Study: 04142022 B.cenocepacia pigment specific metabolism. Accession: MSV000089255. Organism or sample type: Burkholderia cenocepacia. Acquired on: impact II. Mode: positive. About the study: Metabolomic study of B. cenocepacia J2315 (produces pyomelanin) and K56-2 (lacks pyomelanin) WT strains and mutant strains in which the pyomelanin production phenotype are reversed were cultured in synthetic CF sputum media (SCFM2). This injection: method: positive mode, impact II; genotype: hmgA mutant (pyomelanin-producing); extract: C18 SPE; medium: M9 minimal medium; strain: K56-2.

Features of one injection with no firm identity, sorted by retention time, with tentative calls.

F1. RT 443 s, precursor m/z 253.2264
mz 71.0485, h 11.8, label C4H7O+ (loss of C11H22N2)
mz 140.1429, h 4.3, label C9H18N+ (loss of C6H11NO)
mz 183.1846, h 33.1, label C11H23N2+ (loss of C4H6O)
mz 253.2271, h 100.0, label C15H29N2O+ (precursor)
Interpretation: C15H29N2O+; most likely C15H28N2O as [M+H]+. No structure assigned. Confidence 0.90.

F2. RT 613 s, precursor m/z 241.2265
mz 73.0522, h 34.6
mz 84.0809, h 20.1, label C5H10N+ (loss of C9H19NO)
mz 86.0601, h 100.0, label C4H8NO+ (loss of C10H21N)
mz 87.0675, h 5.3
mz 88.0758, h 48.9, label C4H10NO+ (loss of C10H19N)
mz 99.0914, h 4.4, label C5H11N2+ (loss of C9H18O)
mz 100.0755, h 46.6, label C5H10NO+ (loss of C9H19N)
mz 101.1070, h 9.0, label C5H13N2+ (loss of C9H16O)
mz 114.0913, h 40.3, label C6H12NO+ (loss of C8H17N)
mz 115.0985, h 5.6
mz 127.1114, h 8.6, label C8H15O+ (loss of C6H14N2)
mz 128.1071, h 21.8, label C7H14NO+ (loss of C7H15N)
mz 145.1219, h 8.6
mz 156.1385, h 7.4, label C9H18NO+ (loss of C5H11N)
mz 157.1461, h 95.4
mz 189.1365, h 11.7
mz 201.1605, h 10.6
mz 209.2020, h 4.1
mz 210.1848, h 3.8
mz 214.1800, h 5.4
mz 227.2119, h 49.8, label C13H27N2O+ (loss of CH2)
mz 241.2279, h 6.3, label C14H29N2O+ (precursor)
Interpretation: Ion formula probably C14H29N2O+. Confidence 0.78.

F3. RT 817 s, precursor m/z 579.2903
mz 105.0701, h 25.7, label C8H9+
mz 301.1405, h 100.0, label C16H22NaO4+
mz 302.1452, h 16.6
Interpretation: Ion formula probably C32H44NaO8+. Confidence 0.55.

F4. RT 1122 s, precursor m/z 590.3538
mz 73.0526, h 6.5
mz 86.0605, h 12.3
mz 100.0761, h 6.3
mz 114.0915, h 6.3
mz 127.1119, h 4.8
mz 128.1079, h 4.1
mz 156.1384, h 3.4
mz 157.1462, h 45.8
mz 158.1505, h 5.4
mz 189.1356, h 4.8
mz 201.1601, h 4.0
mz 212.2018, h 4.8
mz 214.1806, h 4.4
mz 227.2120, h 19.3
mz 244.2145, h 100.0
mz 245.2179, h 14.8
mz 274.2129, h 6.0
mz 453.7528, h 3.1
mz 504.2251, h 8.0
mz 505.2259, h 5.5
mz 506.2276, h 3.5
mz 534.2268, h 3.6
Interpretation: Fragments with one fitting formula: 114.0915 C6H12NO+, 100.0761 C5H10NO+, 86.0605 C4H8NO+. No formula scored well. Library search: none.

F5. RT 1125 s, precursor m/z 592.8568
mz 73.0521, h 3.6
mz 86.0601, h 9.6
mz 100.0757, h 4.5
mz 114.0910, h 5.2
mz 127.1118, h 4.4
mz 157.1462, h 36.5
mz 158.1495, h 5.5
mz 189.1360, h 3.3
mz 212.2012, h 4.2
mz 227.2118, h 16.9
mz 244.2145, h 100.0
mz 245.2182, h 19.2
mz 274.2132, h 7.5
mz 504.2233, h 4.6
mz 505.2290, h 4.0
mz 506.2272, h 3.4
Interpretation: Fragments with one fitting formula: 114.0910 C6H12NO+, 86.0601 C4H8NO+. No formula scored well. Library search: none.

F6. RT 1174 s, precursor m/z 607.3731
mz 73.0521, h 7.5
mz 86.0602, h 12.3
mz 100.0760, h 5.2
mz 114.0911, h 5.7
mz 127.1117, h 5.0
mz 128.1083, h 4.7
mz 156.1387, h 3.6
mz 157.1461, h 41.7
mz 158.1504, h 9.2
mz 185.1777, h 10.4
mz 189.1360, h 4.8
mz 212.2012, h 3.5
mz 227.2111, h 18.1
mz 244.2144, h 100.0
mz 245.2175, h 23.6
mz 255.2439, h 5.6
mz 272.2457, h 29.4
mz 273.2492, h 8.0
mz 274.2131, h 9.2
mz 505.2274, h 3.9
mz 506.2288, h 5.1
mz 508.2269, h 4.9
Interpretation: Fragments with one fitting formula: 127.1117 C8H15O+, 114.0911 C6H12NO+, 100.0760 C5H10NO+, 86.0602 C4H8NO+. Tentative formulas, best first: C36H51N2O6+ (72% of fragment height). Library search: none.
